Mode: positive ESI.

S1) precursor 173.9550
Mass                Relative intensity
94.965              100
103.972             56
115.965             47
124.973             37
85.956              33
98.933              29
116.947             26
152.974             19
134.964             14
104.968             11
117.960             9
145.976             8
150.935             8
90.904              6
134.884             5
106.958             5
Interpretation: Reads as inorganic or metal-containing ion. RT 3.7 min.

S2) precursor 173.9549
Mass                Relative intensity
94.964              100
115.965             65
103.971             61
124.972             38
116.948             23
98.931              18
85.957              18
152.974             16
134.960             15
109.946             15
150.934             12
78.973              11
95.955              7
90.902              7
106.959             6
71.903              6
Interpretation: Reads as inorganic or metal-containing ion. RT 3.7 min.

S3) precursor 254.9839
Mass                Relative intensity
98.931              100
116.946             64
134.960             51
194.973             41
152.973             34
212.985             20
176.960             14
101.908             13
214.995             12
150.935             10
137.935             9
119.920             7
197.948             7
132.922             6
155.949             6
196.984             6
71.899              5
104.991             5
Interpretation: Reads as inorganic or metal-containing ion. RT 3.8 min.

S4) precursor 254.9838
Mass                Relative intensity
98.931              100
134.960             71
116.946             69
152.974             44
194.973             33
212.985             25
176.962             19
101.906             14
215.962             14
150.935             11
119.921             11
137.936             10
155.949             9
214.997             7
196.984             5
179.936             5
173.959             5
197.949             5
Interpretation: Reads as inorganic or metal-containing ion. RT 3.8 min.

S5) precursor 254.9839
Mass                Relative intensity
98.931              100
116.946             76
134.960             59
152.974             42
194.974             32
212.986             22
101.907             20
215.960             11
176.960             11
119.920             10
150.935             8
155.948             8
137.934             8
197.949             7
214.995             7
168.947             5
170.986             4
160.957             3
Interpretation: Reads as inorganic or metal-containing ion. RT 3.8 min.

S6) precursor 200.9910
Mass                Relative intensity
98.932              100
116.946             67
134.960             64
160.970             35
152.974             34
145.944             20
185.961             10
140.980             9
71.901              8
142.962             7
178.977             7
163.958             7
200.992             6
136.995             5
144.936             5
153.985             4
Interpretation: Reads as inorganic or metal-containing ion. RT 3.8 min.

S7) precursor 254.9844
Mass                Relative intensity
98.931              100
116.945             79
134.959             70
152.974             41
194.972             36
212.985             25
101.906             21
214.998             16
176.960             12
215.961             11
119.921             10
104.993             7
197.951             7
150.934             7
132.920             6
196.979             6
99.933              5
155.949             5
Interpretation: Reads as inorganic or metal-containing ion. RT 3.9 min.

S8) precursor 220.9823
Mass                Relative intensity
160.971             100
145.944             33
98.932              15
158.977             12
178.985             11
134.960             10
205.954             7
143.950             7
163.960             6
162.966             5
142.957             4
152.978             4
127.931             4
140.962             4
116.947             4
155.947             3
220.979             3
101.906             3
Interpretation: Reads as inorganic or metal-containing ion. RT 3.9 min.

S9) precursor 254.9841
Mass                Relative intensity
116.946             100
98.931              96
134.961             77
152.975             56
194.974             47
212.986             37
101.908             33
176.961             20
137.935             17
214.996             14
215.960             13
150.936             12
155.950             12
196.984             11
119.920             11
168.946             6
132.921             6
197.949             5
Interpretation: Reads as inorganic or metal-containing ion. RT 3.9 min.

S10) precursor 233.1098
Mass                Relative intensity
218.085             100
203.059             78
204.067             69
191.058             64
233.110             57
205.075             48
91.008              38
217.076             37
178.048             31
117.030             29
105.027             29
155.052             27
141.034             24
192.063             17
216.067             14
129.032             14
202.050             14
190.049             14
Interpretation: Candidate ion formulas, none certain: C16H13N2+, score 0.22. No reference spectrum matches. RT 4.0 min.

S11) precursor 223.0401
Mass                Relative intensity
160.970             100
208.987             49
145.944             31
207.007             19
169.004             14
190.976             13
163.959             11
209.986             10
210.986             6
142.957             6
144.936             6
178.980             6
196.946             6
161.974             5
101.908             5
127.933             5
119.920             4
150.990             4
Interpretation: Reads as inorganic or metal-containing ion. RT 4.2 min.

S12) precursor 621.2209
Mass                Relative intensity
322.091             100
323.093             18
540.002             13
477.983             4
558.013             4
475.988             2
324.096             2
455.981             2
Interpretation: Candidate ion formulas, none certain: C30H37O14+, score 0.41. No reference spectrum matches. RT 4.3 min.

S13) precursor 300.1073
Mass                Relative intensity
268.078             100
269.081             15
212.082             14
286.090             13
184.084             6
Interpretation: Candidate ion formulas, none certain: C17H18NO2S+, score 0.25. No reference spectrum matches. RT 4.3 min.

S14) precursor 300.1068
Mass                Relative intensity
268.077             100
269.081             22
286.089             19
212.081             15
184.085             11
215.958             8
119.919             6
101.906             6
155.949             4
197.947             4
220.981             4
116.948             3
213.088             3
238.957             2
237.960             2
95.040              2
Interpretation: Candidate ion formulas, none certain: C17H18NO2S+, score 0.40. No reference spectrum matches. RT 4.4 min.

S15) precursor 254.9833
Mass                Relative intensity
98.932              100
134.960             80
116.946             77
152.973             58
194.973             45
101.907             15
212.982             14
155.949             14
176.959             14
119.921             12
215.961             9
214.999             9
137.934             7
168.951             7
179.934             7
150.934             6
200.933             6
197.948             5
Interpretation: Reads as inorganic or metal-containing ion. RT 4.4 min.

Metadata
MS platform: impact HD
Run details: run type: pooled QC
Dataset: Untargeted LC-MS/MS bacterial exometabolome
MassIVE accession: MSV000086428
